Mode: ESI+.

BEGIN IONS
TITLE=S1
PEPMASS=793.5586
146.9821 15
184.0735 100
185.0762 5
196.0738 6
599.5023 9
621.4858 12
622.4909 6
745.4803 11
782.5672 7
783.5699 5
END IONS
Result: Tentatively the lipid PE 40:6 (C45H78NO8P, [M+H]+). The selected precursor is its M+1 isotope peak. RT 551 s.

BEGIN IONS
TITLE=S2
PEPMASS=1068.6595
152.0681 5
220.0390 14
448.1216 5 C14H27NO13P+
466.1299 5 C28H20NO6+
496.3648 11 C28H50NO6+
603.5345 100 C39H71O4+
604.5397 42
605.5419 10
745.4744 6 C39H69O13+
804.5574 15
805.5552 9
806.5563 6 C42H81NO11P+
822.5625 9
823.5661 8
1050.6439 4
1068.6553 4 C53H99NO18P+ (precursor)
END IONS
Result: C53H99NO18P+; most likely C53H98NO18P as [M+H]+. No structure assigned. RT 560 s.
Ranked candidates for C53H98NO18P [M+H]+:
CCCCCCCCC=CCCCCCCCC(=O)OCC(COP(=O)(O)OCCNCC1(O)OCC(O)C(OC2OC(CO)C(O)C(O)C2O)C1O)OC(=O)CCCCCCCC=CCCCCCCCC (in silico) (13%)
something else (87%)

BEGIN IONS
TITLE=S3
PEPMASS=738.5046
164.0091 8 C2H8NNaO4P+
263.2366 5 C18H31O+
306.2795 74 C20H36NO+
307.2816 16
337.2737 12 C21H37O3+
597.4853 6 C37H66NaO4+
599.5024 9 C37H68NaO4+
601.5190 100 C37H70NaO4+
602.5226 27
738.5038 6 C39H74NNaO8P+ (precursor)
END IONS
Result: C39H74NNaO8P+; most likely C39H74NO8P as [M+Na]+. No structure assigned. RT 562 s.

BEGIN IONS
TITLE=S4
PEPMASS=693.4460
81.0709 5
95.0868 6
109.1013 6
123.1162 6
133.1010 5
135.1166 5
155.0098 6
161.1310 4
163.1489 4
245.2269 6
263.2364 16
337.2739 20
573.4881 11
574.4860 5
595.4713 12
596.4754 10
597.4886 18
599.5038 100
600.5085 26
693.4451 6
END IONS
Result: Tentative composition C37H67NaO8P+. Much of the strong signal is not assigned to this ion. RT 564 s.

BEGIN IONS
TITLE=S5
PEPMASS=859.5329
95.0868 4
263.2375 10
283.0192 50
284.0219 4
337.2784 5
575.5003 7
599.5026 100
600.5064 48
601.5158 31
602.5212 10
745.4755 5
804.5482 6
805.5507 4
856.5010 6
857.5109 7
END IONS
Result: Tentatively the lipid PI 36:4 (C45H79O13P, [M+H]+). RT 571 s.

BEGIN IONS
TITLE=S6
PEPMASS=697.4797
95.0851 6 C7H11+
109.1019 8 C8H13+
123.1174 8 C9H15+
135.1175 7 C10H15+
155.0111 8 C3H8O5P+
184.0738 5
245.2280 6
263.2381 16 C18H31O+
337.2744 18 C21H37O3+
596.4691 4
597.4864 8
599.5036 100 C39H67O4+ (loss of H3PO4)
600.5052 49
601.5135 13
END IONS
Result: Tentatively the lipid PA 36:4 (C39H69O8P, [M+H]+). RT 572 s.

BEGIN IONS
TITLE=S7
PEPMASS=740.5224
184.0738 6 C5H15NO4P+
306.2794 100 C20H36NO+
307.2827 22
308.2889 4
337.2741 14 C21H37O3+
601.5186 33 C39H69O4+
602.5244 11
603.5291 4
END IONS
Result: [M+H]+ of C41H74NO8P; probably LNAPE 18:2/N-18:2, CCCCCC=CCC=CCCCCCCCC(=O)NCCOP(=O)(O)OCC(O)COC(=O)CCCCCCCC=CCC=CCCCCC or a near isomer. RT 574 s.
Ranked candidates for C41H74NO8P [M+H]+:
LNAPE 18:2/N-18:2, CCCCCC=CCC=CCCCCCCCC(=O)NCCOP(=O)(O)OCC(O)COC(=O)CCCCCCCC=CCC=CCCCCC (70%)
something else (30%)

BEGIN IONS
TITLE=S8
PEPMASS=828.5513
86.0957 9 C5H12N+
95.0850 7 C7H11+
107.0852 5 C8H11+
146.9826 33 C2H5NaO4P+
149.1315 8
184.0728 69
239.2431 6
313.2708 6
513.2411 6
573.4866 92 C35H66NaO4+
574.4832 12
575.4945 7
623.4943 17
624.5120 5
645.4824 100
646.4922 45
647.4933 16
648.4964 6
769.4754 74
770.4808 31
771.4835 7
828.5483 98 C46H80NNaO8P+ (precursor)
END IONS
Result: Ion formula C46H80NNaO8P+; adduct and structure open. A better scan would help confirm this. RT 577 s.

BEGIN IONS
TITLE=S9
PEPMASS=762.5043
120.9665 10
184.0736 84
185.0767 12
337.2742 15 C21H37O3+
338.2794 4
426.2361 20
427.2425 4
439.2222 6 C21H37NaO6P+
457.2326 100 C21H39NaO7P+
458.2369 20
459.2405 4
625.5196 4 C39H70NaO4+
759.5724 6
762.5040 13 C41H74NNaO8P+ (precursor)
END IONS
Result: Ion formula C41H74NNaO8P+; adduct and structure open. RT 582 s.

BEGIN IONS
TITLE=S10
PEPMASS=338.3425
69.0707 48 C5H9+
81.0706 49 C6H9+
83.0856 95 C6H11+
93.0706 44 C7H9+
95.0857 68 C7H11+
97.0645 68 C6H9O+
97.1024 88
100.0764 48 C5H10NO+
107.0856 58 C8H11+
109.1010 50 C8H13+
111.0814 40 C7H11O+
111.1165 44 C8H15+
114.0918 49 C6H12NO+
121.1014 56 C9H13+
125.0973 38 C8H13O+
128.1068 44 C7H14NO+
135.1172 100 C10H15+
142.1226 36 C8H16NO+
149.1327 66 C11H17+
163.1491 46 C12H19+
303.3043 47 C22H39+ (loss of H2O + NH3)
338.3415 75 C22H44NO+ (precursor)
END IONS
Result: C22H44NO+; most likely C22H43NO as [M+H]+. No structure assigned. RT 587 s.

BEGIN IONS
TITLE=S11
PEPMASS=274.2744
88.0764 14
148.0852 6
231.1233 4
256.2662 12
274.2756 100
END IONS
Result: C16H36NO2+; most likely C16H35NO2 as [M+H]+. No structure assigned. RT 589 s.

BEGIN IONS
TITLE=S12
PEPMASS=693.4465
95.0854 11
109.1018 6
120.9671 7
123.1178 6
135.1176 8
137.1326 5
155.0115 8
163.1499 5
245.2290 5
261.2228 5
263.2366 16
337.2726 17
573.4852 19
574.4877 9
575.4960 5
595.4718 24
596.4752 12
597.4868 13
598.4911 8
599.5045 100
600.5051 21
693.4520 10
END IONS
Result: Tentative composition C37H67NaO8P+. RT 591 s.

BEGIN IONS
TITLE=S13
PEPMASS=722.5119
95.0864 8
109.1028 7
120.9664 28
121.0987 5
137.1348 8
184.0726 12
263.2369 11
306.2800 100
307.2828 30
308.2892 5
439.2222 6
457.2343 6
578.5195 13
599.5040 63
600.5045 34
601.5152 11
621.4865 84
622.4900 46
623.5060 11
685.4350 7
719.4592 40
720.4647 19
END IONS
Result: Tentative composition C41H73NO7P+. Another ion of the same compound would help confirm this. RT 596 s.

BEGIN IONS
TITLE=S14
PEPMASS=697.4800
81.0707 6 C6H9+
95.0859 13 C7H11+
109.1016 9 C8H13+
121.1018 5 C9H13+
123.1166 5 C9H15+
135.1171 4 C10H15+
155.0121 4
163.1474 5
175.1477 4 C13H19+
245.2270 6 C18H29+
263.2376 17 C18H31O+
337.2733 16 C21H37O3+
597.4852 9
599.5048 100 C39H67O4+ (loss of H3PO4)
600.5074 43
601.5121 13
END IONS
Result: Tentatively the lipid PA 36:4 (C39H69O8P, [M+H]+). RT 601 s.

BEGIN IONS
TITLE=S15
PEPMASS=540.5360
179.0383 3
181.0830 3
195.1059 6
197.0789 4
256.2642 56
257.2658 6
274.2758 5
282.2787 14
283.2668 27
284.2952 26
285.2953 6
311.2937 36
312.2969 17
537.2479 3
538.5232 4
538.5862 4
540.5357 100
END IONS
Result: Tentative composition C34H70NO3+. The call may need more than this one scan. RT 604 s.

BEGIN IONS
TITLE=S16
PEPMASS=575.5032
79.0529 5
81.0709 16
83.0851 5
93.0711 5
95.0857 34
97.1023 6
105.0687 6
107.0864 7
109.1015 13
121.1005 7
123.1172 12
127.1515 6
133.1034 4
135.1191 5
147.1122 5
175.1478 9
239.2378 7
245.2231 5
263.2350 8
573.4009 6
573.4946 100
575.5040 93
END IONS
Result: Ion formula C37H67O4+; adduct and structure open. A better scan would help confirm this. RT 610 s.

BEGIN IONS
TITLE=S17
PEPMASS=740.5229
184.0735 5 C5H15NO4P+
306.2799 100 C20H36NO+
307.2826 24
308.2951 11 C20H38NO+
337.2749 5 C21H37O3+
END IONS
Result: [M+H]+ of C41H74NO8P; a weak lead is LNAPE 18:2/N-18:2, CCCCCC=CCC=CCCCCCCCC(=O)NCCOP(=O)(O)OCC(O)COC(=O)CCCCCCCC=CCC=CCCCCC or something close to it. RT 616 s.
Ranked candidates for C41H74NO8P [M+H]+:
LNAPE 18:2/N-18:2, CCCCCC=CCC=CCCCCCCCC(=O)NCCOP(=O)(O)OCC(O)COC(=O)CCCCCCCC=CCC=CCCCCC (34%)
something else (66%)

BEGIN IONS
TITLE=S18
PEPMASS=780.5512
146.9819 27 C2H5NaO4P+
184.0735 100
185.0767 5
575.5042 9 C37H67O4+
597.4854 23
598.4890 9
721.4784 17 C39H71NaO8P+ (loss of C3H9N)
722.4821 8
780.5508 28 C42H80NNaO8P+ (precursor)
END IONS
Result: Tentative composition C42H80NNaO8P+. RT 624 s.

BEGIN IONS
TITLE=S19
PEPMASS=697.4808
95.0848 14 C7H11+
109.1014 11 C8H13+
120.9665 9
121.0998 11
123.1168 10 C9H15+
135.1182 10
163.1505 8
175.1480 8 C13H19+
245.2264 15 C18H29+
263.2376 28 C18H31O+
311.2930 14
337.2738 16 C21H37O3+
553.5076 13
575.5081 41
576.5082 21
597.4901 54 C39H65O4+ (loss of H5O4P)
598.4987 27 C39H66O4+•
599.5027 100 C39H67O4+ (loss of H3PO4)
600.5068 44
601.5142 40
602.5237 9
695.4582 29
END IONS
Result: C39H70O8P+; most likely C39H69O8P as [M+H]+. No structure assigned. A better scan would help confirm this. RT 628 s.

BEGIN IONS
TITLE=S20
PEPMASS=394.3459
134.0957 13 C9H12N+
135.1034 2
175.0092 2
322.2515 2
323.2607 5 C23H33N+•
379.3195 2
394.3479 100 C28H44N+ (precursor)
END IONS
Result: Tentatively DODPA, CC(C)(C)CC(C)(C)c1ccc(Nc2ccc(C(C)(C)CC(C)(C)C)cc2)cc1 (C28H43N, [M+H]+). A better scan would help confirm this. RT 630 s.
Ranked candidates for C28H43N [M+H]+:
DODPA, CC(C)(C)CC(C)(C)c1ccc(Nc2ccc(C(C)(C)CC(C)(C)C)cc2)cc1 (53%)
CCC(C)(C)C(C)(C)c1ccc(Nc2ccc(C(C)(C)C(C)(C)CC)cc2)cc1 (4%)
CCCCCC(C)(C)c1ccc(Nc2ccc(C(C)(C)CCCCC)cc2)cc1 (3%)
something else (40%)

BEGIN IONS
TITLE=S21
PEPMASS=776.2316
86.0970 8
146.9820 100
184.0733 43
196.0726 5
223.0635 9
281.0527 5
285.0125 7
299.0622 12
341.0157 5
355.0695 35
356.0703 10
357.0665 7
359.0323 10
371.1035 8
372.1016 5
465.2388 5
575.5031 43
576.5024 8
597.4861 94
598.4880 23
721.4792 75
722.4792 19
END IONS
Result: Reads as siloxane background ion. A better scan would help confirm this. RT 635 s.

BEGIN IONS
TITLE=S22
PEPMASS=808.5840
86.0972 4 C5H12N+
146.9818 21
184.0738 100 C5H15NO4P+
185.0778 8
601.5207 4 C39H69O4+
623.5032 12
624.5070 7
625.5154 7
747.4932 13
748.4990 7
749.5101 5
806.5664 15
808.5822 18 C46H83NO8P+ (precursor)
END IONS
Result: Tentatively the lipid PC 38:5 (C46H82NO8P, [M+H]+). RT 637 s.

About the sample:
Source given for the study: food metagenome
Mass spectrometer: maXis
Preparation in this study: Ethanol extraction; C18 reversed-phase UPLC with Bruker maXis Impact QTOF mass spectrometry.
This injection: material: food; method: C18 RP-UPLC, Bruker maXis Impact QTOF; extract: ethanol
Title: ONR - Human Diet - QTOF
Accession: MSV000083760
